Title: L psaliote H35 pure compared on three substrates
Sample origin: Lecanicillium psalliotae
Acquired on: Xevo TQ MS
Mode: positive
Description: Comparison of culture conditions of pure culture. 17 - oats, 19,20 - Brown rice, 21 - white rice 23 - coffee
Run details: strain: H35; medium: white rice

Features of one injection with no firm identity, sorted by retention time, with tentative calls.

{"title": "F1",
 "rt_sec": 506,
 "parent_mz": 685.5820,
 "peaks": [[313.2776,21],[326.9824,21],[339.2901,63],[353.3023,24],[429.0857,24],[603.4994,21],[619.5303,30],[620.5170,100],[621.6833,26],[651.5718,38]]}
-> Not annotated.

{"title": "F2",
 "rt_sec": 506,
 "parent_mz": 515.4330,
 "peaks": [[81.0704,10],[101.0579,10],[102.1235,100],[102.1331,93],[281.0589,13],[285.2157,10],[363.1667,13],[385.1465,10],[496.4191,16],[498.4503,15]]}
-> Low-mass fragments fit 81.0704 C6H9+.

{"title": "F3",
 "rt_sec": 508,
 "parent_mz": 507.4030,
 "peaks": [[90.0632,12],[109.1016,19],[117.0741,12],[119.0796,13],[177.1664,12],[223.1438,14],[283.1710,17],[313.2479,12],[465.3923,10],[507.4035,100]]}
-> Precursor loses C2H2O to 465.3923. Low-mass fragments fit 109.1016 C8H13+.
